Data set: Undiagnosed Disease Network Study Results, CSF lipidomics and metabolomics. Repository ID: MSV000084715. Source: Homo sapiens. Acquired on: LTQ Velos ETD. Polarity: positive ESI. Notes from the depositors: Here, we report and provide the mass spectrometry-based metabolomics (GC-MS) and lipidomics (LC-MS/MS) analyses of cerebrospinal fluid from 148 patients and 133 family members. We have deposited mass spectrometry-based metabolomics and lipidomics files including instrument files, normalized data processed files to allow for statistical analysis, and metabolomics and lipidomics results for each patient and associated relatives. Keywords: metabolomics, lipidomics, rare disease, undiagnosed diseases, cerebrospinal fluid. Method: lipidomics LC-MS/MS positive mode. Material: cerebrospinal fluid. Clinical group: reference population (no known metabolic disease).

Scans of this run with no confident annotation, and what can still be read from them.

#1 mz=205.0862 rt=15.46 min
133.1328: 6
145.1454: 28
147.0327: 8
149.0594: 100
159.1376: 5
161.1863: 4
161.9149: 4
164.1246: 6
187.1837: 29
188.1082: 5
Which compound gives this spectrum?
Tentative composition C12H13O3+.
Peaks: 149.0594 C9H9O2+ (C3H4O lost)

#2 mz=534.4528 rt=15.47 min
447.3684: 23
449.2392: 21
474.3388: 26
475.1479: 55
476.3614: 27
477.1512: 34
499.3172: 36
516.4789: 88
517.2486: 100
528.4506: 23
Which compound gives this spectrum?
Tentative composition C33H60NO4+. This scan alone may not settle the call. Some main peaks are unassigned, so the spectrum may be mixed.

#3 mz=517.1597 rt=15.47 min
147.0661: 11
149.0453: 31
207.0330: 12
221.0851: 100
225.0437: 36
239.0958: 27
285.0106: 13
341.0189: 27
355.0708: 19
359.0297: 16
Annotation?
Likely siloxane background ion.

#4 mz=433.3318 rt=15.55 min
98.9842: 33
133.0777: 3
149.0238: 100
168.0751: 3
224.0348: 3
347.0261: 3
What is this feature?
Ion C27H45O4+, likely [M+H]+ of C27H44O4; structure open.
Possible structures for C27H44O4 [M+H]+ (probability): 2-O-decyl 1-O-nonyl benzene-1,2-dicarboxylate, CCCCCCCCCCOC(=O)c1ccccc1C(=O)OCCCCCCCCC: 17% | CC(C)CCCCCCCOC(=O)c1ccccc1C(=O)OCCCCCCC(C)C: 3% | other: 80%
Peaks: 149.0238 C8H5O3+

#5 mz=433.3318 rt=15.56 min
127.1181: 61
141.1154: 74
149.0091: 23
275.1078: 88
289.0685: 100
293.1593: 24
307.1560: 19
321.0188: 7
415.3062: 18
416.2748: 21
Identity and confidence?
Tentative composition C27H45O4+. This scan alone may not settle the call. Some main peaks are unassigned, so the spectrum may be mixed.

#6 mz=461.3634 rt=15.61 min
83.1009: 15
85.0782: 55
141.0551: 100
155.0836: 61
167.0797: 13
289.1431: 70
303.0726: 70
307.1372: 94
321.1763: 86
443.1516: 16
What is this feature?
Tentative composition C29H49O4+. Some main peaks are unassigned, so the spectrum may be mixed.

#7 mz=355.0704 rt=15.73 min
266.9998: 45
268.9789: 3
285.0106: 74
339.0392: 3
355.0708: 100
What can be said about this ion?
Likely siloxane background ion.

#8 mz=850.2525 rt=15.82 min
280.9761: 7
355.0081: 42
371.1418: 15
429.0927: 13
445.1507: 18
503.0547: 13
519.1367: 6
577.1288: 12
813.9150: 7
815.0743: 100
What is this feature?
Likely siloxane background ion. This scan alone may not settle the call.

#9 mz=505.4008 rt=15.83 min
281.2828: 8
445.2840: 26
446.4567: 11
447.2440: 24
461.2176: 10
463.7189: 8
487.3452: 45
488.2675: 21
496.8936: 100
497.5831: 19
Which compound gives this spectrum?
Tentative composition C30H53N2O4+. This scan alone may not settle the call. Some main peaks are unassigned, so the spectrum may be mixed.

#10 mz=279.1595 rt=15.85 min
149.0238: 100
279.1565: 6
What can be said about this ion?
Ion C16H23O4+, likely [M+H]+ of C16H22O4; structure open. Class: Benzene and substituted derivatives.
Possible structures for C16H22O4 [M+H]+ (probability): Dibutyl phthalate, CCCCOC(=O)c1ccccc1C(=O)OCCCC: 30% | Diisobutyl phthalate, CC(C)COC(=O)c1ccccc1C(=O)OCC(C)C: 7% | Octyl hydrogen phthalate, CCCCCCCCOC(=O)c1ccccc1C(=O)O: 6% | other: 57%
Peaks: 149.0238 C8H5O3+ | 279.1565 C16H23O4+ precursor

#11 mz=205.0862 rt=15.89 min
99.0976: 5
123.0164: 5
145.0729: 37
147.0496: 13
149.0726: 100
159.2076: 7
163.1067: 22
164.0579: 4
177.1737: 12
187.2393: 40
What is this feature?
Tentative composition C12H13O3+. This scan alone may not settle the call. Some main peaks are unassigned, so the spectrum may be mixed.

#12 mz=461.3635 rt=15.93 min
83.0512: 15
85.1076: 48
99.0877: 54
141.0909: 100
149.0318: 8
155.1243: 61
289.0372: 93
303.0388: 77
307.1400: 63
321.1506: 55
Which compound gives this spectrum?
Tentative composition C29H49O4+. This scan alone may not settle the call. Some main peaks are unassigned, so the spectrum may be mixed.

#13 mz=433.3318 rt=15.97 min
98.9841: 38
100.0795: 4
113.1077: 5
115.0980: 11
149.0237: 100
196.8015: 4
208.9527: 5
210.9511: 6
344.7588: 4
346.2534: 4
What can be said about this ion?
Tentative composition C27H45O4+.
Possible structures for C27H44O4 [M+H]+ (probability): 2-O-decyl 1-O-nonyl benzene-1,2-dicarboxylate, CCCCCCCCCCOC(=O)c1ccccc1C(=O)OCCCCCCCCC: 16% | other: 84%
Peaks: 149.0237 C8H5O3+

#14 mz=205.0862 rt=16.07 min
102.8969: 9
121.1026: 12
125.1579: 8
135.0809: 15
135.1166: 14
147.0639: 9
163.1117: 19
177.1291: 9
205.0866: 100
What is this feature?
Tentative composition C12H13O3+. This scan alone may not settle the call.

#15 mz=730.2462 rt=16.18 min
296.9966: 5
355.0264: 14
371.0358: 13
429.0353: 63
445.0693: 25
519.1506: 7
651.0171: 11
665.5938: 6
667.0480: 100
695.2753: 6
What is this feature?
Likely siloxane background ion. This scan alone may not settle the call.

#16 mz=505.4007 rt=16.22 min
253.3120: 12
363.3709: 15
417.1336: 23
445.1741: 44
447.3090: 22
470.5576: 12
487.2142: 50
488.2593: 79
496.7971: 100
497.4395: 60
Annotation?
Tentative composition C30H53N2O4+. This scan alone may not settle the call. Some main peaks are unassigned, so the spectrum may be mixed.

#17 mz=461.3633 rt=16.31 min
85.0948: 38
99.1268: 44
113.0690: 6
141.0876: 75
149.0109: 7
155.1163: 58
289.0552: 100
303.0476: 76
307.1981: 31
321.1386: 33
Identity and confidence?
The ion is C29H49O4+. This scan alone may not settle the call. Some main peaks are unassigned, so the spectrum may be mixed.

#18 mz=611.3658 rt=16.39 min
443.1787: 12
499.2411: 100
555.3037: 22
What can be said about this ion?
Tentative composition C40H52O3P+.
Possible structures for C40H51O3P [M+H]+ (probability): CC(C)(C)c1ccc(OP(Oc2ccc(-c3ccccc3)cc2)Oc2ccc(C(C)(C)C)cc2C(C)(C)C)c(C(C)(C)C)c1 (in silico): 10% | other: 90%
Peaks: 443.1787 C28H28O3P+ | 499.2411 C32H36O3P+ | 555.3037 C36H44O3P+ (C4H8 lost)

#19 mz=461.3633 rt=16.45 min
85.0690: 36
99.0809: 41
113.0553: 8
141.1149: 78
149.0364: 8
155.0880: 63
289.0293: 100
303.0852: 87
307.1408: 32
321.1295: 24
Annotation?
Tentative composition C29H49O4+. This scan alone may not settle the call. Some main peaks are unassigned, so the spectrum may be mixed.

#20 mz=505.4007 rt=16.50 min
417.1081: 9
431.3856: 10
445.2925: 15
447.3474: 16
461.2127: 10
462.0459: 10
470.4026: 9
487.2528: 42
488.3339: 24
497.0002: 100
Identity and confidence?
Tentative composition C30H53N2O4+. This scan alone may not settle the call. Some main peaks are unassigned, so the spectrum may be mixed.

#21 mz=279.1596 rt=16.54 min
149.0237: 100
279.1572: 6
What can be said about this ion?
Ion C16H23O4+, likely [M+H]+ of C16H22O4; structure open.
Possible structures for C16H22O4 [M+H]+ (probability): Dibutyl phthalate, CCCCOC(=O)c1ccccc1C(=O)OCCCC: 30% | Diisobutyl phthalate, CC(C)COC(=O)c1ccccc1C(=O)OCC(C)C: 7% | Octyl hydrogen phthalate, CCCCCCCCOC(=O)c1ccccc1C(=O)O: 6% | other: 57%
Peaks: 149.0237 C8H5O3+ | 279.1572 C16H23O4+ precursor

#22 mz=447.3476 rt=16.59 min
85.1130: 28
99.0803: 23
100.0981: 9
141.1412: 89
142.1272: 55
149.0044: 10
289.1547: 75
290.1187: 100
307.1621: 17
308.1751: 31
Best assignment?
Tentative composition C28H47O4+. Some main peaks are unassigned, so the spectrum may be mixed.

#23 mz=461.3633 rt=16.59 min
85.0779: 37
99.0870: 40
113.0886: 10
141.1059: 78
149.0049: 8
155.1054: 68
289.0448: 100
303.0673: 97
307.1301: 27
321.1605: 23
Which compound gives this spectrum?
Tentative composition C29H49O4+. This scan alone may not settle the call. Some main peaks are unassigned, so the spectrum may be mixed.

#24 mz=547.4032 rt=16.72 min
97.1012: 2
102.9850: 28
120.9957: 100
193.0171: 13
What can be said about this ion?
Tentative composition C30H59O6S+.
Peaks: 102.9850 C3H3O2S+ | 120.9957 C3H5O3S+ | 193.0171 C6H9O5S+

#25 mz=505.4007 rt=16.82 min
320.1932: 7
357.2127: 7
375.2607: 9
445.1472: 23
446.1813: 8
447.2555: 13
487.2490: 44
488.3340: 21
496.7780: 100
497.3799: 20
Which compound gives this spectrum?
Tentative composition C30H53N2O4+. This scan alone may not settle the call. Some main peaks are unassigned, so the spectrum may be mixed.

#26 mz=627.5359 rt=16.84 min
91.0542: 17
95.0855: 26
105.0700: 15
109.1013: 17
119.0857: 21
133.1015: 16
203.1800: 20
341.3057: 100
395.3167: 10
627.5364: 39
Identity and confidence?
Tentative composition C41H71O4+.
Peaks: 91.0542 C7H7+ | 95.0855 C7H11+ | 105.0700 C8H9+ | 109.1013 C8H13+ | 119.0857 C9H11+ | 133.1015 C10H13+ | 203.1800 C15H23+ | 341.3057 C21H41O3+ | 395.3167 C24H43O4+ | 627.5364 C41H71O4+ precursor

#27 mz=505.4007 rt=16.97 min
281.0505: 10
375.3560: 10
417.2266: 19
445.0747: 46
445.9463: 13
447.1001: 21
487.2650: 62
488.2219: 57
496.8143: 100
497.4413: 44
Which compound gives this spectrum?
Tentative composition C30H53N2O4+. This scan alone may not settle the call. Some main peaks are unassigned, so the spectrum may be mixed.

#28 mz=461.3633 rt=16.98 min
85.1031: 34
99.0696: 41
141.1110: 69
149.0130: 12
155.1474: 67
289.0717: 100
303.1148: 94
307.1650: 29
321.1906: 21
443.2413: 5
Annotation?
The ion is C29H49O4+. This scan alone may not settle the call. Some main peaks are unassigned, so the spectrum may be mixed.

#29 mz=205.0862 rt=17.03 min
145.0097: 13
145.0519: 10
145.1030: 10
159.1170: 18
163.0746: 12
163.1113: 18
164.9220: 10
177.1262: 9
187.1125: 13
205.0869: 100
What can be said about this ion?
Tentative composition C12H13O3+. This scan alone may not settle the call.

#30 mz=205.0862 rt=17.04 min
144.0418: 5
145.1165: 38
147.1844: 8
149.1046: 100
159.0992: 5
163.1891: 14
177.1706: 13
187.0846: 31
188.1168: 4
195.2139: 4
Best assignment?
Tentative composition C12H13O3+. This scan alone may not settle the call. Some main peaks are unassigned, so the spectrum may be mixed.

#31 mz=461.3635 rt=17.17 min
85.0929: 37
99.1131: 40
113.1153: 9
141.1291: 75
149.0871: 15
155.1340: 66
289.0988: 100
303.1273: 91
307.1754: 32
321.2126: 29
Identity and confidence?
Tentative composition C29H49O4+. This scan alone may not settle the call. Some main peaks are unassigned, so the spectrum may be mixed.

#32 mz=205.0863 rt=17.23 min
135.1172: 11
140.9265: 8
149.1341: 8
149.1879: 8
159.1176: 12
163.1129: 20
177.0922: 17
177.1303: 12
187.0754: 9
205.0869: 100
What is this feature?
Tentative composition C12H13O3+.

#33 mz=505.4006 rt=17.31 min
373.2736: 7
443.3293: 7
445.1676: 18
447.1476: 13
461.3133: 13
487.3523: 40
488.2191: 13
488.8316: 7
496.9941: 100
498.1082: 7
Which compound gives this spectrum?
Tentative composition C30H53N2O4+. This scan alone may not settle the call. Some main peaks are unassigned, so the spectrum may be mixed.

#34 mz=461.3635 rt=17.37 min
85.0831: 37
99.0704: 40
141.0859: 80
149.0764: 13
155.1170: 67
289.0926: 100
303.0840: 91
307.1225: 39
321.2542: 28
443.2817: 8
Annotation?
Tentative composition C29H49O4+. This scan alone may not settle the call. Some main peaks are unassigned, so the spectrum may be mixed.
